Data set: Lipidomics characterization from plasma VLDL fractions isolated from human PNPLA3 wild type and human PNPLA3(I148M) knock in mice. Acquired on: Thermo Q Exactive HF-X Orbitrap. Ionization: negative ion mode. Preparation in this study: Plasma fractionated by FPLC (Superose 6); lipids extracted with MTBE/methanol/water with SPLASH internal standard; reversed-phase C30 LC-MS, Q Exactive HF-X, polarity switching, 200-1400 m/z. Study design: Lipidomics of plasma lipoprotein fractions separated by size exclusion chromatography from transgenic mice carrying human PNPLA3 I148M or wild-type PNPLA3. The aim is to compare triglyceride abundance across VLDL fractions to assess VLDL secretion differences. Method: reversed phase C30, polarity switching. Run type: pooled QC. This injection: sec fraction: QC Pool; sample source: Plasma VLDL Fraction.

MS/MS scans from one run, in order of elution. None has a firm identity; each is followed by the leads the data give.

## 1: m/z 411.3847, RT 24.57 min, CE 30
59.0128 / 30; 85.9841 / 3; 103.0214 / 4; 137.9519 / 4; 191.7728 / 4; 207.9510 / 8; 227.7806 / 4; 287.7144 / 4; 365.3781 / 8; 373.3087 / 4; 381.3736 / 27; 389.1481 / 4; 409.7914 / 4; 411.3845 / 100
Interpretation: Precursor loses CH2O to 381.3736, CH2O2 to 365.3781.

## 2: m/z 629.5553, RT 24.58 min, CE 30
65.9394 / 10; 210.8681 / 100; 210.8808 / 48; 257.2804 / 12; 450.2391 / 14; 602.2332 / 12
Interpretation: Likely inorganic or metal-containing ion.

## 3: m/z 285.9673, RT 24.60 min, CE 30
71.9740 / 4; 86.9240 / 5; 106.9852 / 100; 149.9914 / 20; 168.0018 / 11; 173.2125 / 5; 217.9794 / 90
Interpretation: Likely inorganic or metal-containing ion.

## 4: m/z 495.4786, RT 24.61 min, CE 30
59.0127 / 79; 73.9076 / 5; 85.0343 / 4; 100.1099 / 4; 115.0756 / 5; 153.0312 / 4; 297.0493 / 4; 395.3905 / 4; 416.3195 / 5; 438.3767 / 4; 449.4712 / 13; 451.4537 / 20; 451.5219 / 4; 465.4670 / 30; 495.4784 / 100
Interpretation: Precursor loses CH2O to 465.4670, CH2O2 to 449.4712.

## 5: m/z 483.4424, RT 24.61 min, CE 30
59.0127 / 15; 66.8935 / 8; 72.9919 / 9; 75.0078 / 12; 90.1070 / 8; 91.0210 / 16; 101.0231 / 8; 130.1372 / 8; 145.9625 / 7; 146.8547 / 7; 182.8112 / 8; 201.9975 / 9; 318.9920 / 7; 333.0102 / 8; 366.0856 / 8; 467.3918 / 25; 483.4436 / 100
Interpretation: Best ion formula, uncertain: C30H59O4-. A better scan would help confirm this. The spectrum may be mixed.

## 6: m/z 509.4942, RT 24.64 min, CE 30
59.0127 / 100 (C2H3O2-); 60.9811 / 4; 91.0209 / 10; 201.1039 / 3; 278.1294 / 4; 337.2399 / 3; 407.2146 / 3; 417.4067 / 4; 442.0053 / 4; 479.4836 / 33 (C32H63O2- loss of CH2O); 509.4937 / 66 (C33H65O3- (precursor))
Interpretation: Best ion formula, uncertain: C33H65O3-.

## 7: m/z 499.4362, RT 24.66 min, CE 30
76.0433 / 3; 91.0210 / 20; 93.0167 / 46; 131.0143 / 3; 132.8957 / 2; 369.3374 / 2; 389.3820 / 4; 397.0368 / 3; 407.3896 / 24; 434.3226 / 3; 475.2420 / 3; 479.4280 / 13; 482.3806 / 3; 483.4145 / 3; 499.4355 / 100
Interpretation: Best ion formula, uncertain: C30H59O5-. Another ion of the same compound would help confirm this.

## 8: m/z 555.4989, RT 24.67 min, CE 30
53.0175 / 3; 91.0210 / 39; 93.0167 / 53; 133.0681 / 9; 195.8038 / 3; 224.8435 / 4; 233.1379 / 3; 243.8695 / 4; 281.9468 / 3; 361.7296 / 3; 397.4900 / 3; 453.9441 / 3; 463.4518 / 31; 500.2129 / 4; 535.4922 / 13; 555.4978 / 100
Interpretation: Best ion formula, uncertain: C34H67O5-. Another ion of the same compound would help confirm this.

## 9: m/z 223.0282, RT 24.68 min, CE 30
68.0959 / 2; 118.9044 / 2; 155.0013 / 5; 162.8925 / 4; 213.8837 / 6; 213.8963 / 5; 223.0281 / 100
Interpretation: Likely inorganic or metal-containing ion.

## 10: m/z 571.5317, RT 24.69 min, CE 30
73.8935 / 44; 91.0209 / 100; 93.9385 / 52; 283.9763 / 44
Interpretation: Likely inorganic or metal-containing ion. The spectrum may be mixed.

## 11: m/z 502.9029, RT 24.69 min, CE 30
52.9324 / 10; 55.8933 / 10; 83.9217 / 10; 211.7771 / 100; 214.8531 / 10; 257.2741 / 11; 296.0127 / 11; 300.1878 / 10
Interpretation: Likely inorganic or metal-containing ion.

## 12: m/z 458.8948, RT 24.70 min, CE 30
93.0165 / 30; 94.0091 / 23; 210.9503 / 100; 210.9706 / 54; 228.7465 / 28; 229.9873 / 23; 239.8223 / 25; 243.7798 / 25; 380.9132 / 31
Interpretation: Likely inorganic or metal-containing ion.

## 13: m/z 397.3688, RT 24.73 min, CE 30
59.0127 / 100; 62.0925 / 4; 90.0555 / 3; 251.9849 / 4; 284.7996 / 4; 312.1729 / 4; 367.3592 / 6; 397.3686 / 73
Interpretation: Composition C25H49O3-; not identified further.

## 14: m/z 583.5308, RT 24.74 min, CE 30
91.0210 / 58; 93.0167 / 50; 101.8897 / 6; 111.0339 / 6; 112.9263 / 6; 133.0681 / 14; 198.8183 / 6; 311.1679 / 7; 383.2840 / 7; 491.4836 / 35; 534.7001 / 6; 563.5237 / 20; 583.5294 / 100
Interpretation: Best ion formula, uncertain: C36H71O5-. Another ion of the same compound would help confirm this. Some main peaks are unassigned, so the spectrum may be mixed. The spectrum may be mixed.

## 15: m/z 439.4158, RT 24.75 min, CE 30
51.9857 / 3; 59.0127 / 55; 87.0441 / 14 (C4H7O2-); 135.0551 / 3; 160.8202 / 3; 204.2514 / 3; 284.7121 / 3; 393.4099 / 8 (C27H53O- loss of CH2O2); 395.3894 / 55 (C26H51O2- loss of C2H4O); 409.4052 / 29 (C27H53O2- loss of CH2O); 439.4153 / 100 (C28H55O3- (precursor))
Interpretation: Composition C28H55O3-; not identified further.

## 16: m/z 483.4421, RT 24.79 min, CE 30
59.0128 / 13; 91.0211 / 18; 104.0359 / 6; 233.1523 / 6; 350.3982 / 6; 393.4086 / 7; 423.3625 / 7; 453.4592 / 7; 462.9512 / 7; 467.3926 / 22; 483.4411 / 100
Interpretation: Best ion formula, uncertain: C30H59O4-. The spectrum may be mixed.

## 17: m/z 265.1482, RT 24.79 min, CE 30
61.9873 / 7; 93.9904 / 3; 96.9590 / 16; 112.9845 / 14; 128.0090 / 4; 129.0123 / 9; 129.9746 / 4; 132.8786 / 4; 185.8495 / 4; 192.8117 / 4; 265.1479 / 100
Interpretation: Composition C12H25O4S-; not identified further. The spectrum may be mixed.

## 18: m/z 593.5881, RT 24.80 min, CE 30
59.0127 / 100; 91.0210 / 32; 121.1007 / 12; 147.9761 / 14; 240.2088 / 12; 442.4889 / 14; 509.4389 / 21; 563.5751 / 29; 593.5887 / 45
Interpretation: Best ion formula, uncertain: C39H77O3-.

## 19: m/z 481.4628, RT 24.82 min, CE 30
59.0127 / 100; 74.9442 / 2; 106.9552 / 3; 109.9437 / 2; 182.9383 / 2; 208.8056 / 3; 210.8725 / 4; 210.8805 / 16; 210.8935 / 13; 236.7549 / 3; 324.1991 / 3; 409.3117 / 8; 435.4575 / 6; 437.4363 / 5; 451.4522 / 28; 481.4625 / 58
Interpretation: Composition C31H61O3-; not identified further.

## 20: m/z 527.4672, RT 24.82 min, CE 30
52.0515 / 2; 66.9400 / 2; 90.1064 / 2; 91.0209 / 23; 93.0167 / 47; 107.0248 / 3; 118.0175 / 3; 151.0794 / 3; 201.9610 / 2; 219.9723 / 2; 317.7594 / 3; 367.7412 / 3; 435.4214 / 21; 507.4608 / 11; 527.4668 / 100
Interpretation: Best ion formula, uncertain: C32H63O5-. Another ion of the same compound would help confirm this.

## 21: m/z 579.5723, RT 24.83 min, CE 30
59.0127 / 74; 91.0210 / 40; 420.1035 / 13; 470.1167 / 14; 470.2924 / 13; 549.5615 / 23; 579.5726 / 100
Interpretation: Best ion formula, uncertain: C38H75O3-.

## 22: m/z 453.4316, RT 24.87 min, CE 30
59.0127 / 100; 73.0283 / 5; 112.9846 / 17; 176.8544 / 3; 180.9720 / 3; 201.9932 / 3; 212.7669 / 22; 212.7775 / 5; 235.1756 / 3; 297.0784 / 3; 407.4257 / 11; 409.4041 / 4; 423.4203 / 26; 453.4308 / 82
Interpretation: Composition C29H57O3-; not identified further.

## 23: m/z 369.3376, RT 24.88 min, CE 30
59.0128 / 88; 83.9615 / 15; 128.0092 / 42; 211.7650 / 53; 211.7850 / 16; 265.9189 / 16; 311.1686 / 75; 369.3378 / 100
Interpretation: Best ion formula, uncertain: C23H45O3-. Some main peaks are unassigned, so the spectrum may be mixed.

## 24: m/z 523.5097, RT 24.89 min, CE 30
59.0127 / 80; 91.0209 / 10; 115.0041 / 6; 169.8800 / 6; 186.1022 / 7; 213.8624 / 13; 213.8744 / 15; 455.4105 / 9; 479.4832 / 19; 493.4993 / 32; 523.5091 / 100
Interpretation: Composition C34H67O3-; not identified further.

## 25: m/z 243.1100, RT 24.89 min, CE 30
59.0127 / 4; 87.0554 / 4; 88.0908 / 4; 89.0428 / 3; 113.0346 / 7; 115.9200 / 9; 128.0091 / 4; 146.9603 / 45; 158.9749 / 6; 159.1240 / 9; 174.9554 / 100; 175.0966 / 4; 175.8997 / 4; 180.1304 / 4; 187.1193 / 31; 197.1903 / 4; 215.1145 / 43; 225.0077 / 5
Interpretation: Best ion formula, uncertain: C9H15N4O4-. Another ion of the same compound would help confirm this. Some main peaks are unassigned, so the spectrum may be mixed. The spectrum may be mixed.
